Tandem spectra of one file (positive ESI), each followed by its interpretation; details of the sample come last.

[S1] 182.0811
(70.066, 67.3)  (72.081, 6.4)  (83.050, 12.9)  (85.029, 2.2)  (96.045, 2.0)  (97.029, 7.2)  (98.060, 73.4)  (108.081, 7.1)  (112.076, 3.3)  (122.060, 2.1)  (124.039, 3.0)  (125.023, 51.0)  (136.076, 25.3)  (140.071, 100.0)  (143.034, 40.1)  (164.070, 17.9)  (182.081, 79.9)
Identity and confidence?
Ion C9H12NO3+, likely [M+H]+ of C9H11NO3; structure open. It comes off at 11.4 min.
Peaks:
  182.081 = C9H12NO3+ precursor
  164.070 = C9H10NO2+ (H2O lost)
  140.071 = C7H10NO2+ (C2H2O lost)
  136.076 = C8H10NO+ (CH2O2 lost)
  125.023 = C6H5O3+ (C3H7N lost)
  108.081 = C7H10N+ (C2H2O3 lost)
  98.060 = C5H8NO+ (C4H4O2 lost)
  97.029 = C5H5O2+ (C4H7NO lost)
  83.050 = C5H7O+ (C4H5NO2 lost)
  70.066 = C4H8N+

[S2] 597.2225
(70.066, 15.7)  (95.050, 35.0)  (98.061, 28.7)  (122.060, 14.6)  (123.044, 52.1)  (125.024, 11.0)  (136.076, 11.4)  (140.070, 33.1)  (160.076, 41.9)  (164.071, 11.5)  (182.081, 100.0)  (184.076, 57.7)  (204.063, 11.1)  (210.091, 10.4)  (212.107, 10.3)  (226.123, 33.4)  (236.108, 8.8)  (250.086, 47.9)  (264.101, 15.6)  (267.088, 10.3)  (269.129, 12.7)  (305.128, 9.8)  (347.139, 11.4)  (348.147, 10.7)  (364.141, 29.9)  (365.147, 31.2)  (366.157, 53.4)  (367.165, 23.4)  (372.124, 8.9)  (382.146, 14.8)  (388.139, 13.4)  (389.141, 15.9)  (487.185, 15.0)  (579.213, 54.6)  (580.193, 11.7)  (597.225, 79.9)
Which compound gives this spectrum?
Losses from the precursor: H2O to 579.213. Formula candidates: C26H37N4O10S+ (score 0.53, explains 97%). If right, neutral C26H36N4O10S, [M+H]+. Under C26H37N4O10S+: peaks explained: 579.213 C26H35N4O9S+, 382.146 C13H24N3O10+, 365.147 C16H21N4O6+, 347.139 C13H23N4O5S+, 305.128 C11H21N4O4S+, 267.088 C14H11N4O2+, 264.101 C9H18N3O4S+, 182.081 C9H12NO3+, 164.071 C9H10NO2+, 160.076 C10H10NO+, 140.070 C7H10NO2+, 136.076 C8H10NO+, 125.024 C6H5O3+, 123.044 C7H7O2+, 122.060 C7H8NO+, 98.061 C5H8NO+, 95.050 C6H7O+, 70.066 C4H8N+. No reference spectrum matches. It comes off at 11.4 min.

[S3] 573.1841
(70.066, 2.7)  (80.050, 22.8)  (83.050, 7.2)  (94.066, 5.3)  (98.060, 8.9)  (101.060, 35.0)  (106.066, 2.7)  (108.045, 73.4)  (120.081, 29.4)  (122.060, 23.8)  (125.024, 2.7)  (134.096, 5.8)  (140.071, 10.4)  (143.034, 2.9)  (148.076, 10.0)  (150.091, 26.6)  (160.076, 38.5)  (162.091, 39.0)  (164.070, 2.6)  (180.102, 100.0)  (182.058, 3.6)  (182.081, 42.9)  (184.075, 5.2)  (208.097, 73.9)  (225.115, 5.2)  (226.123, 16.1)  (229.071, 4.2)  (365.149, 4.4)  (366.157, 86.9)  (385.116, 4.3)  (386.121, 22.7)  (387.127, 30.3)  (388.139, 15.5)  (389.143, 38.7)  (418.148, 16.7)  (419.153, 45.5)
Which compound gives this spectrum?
Small ions: 162.091 C10H12NO+, 160.076 C10H10NO+, 150.091 C9H12NO+, 148.076 C9H10NO+, 140.071 C7H10NO2+, 134.096 C9H12N+, 122.060 C7H8NO+, 120.081 C8H10N+, 108.045 C6H6NO+, 101.060 C5H9O2+, 98.060 C5H8NO+, 94.066 C6H8N+, 83.050 C5H7O+, 80.050 C5H6N+. Formula candidates: C29H30N2NaO9+ (score 0.18, explains 100%). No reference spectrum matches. It comes off at 11.4 min.

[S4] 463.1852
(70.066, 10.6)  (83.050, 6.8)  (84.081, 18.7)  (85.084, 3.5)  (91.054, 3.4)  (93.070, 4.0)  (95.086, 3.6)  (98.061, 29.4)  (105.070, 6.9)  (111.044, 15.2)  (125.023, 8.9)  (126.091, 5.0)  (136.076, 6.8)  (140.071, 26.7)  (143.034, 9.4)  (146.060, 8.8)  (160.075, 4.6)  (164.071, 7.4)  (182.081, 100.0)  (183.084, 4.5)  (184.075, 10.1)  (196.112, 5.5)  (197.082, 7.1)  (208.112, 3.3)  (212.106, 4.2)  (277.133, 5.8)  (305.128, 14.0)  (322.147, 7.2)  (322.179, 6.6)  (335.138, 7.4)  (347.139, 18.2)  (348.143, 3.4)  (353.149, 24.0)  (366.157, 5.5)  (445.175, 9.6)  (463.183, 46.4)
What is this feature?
Small ions: 146.060 C9H8NO+, 140.071 C7H10NO2+, 136.076 C8H10NO+, 125.023 C6H5O3+, 111.044 C6H7O2+, 105.070 C8H9+, 98.061 C5H8NO+, 84.081 C5H10N+. Formula: undetermined. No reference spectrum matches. It comes off at 11.4 min.

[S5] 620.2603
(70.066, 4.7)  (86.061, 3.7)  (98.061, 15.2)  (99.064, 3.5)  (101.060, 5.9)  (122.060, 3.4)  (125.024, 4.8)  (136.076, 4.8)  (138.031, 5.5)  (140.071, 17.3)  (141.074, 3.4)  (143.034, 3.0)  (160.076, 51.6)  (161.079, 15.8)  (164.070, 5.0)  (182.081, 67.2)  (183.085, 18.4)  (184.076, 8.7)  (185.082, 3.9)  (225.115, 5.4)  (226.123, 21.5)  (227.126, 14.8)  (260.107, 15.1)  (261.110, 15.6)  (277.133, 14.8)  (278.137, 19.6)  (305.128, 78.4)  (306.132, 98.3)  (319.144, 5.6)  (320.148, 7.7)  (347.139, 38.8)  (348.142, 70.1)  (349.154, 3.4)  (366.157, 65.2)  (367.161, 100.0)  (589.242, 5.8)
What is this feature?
Small ions: 160.076 C10H10NO+, 140.071 C7H10NO2+, 101.060 C5H9O2+, 98.061 C5H8NO+. Formula: undetermined. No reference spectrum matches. It comes off at 11.4 min.

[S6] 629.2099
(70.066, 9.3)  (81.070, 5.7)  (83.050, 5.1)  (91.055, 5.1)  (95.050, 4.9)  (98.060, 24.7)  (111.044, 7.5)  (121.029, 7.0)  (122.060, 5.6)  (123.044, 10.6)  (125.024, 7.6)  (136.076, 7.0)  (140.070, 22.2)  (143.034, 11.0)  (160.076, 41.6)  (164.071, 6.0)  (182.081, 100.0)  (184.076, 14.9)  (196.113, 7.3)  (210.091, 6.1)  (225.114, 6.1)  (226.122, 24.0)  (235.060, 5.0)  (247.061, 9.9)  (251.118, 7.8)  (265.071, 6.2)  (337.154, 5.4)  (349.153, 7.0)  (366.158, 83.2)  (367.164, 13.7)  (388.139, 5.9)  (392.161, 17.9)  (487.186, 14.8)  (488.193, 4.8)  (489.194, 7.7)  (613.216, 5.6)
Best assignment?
Small ions: 160.076 C10H10NO+, 143.034 C6H7O4+, 140.070 C7H10NO2+, 136.076 C8H10NO+, 125.024 C6H5O3+, 123.044 C7H7O2+, 122.060 C7H8NO+, 111.044 C6H7O2+, 98.060 C5H8NO+, 91.055 C7H7+, 83.050 C5H7O+, 81.070 C6H9+. Formula: undetermined. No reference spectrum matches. It comes off at 11.4 min.

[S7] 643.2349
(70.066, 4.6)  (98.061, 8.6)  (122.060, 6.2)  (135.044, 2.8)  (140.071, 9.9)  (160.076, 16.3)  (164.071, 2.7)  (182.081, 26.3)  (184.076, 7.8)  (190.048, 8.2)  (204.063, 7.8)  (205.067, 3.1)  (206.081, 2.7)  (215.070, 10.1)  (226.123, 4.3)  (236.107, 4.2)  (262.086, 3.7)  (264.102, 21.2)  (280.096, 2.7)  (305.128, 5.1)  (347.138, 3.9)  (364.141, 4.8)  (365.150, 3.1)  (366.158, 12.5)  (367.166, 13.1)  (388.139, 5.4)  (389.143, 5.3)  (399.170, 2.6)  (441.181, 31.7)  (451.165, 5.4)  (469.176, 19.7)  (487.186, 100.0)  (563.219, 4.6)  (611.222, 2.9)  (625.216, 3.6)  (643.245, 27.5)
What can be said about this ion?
Small ions: 160.076 C10H10NO+, 140.071 C7H10NO2+, 122.060 C7H8NO+, 98.061 C5H8NO+. Formula: undetermined. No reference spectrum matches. It comes off at 11.5 min.

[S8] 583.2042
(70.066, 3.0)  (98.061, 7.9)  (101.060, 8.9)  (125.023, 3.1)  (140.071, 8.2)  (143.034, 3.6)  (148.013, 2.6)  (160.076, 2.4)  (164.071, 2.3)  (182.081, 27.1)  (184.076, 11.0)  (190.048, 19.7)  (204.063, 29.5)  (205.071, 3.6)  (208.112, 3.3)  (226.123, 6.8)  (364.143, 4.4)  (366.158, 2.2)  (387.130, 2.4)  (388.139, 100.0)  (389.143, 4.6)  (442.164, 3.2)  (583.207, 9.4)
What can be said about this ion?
Small ions: 140.071 C7H10NO2+, 101.060 C5H9O2+, 98.061 C5H8NO+. Formula: undetermined. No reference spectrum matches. It comes off at 11.4 min.

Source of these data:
Species named by the depositors: Streptomyces
MS platform: Q Exactive
Study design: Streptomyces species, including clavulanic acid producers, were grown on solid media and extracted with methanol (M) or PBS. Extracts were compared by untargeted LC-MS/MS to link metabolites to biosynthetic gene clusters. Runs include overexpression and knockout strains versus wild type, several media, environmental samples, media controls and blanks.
Genotype: wild type
Extract: methanol
Study: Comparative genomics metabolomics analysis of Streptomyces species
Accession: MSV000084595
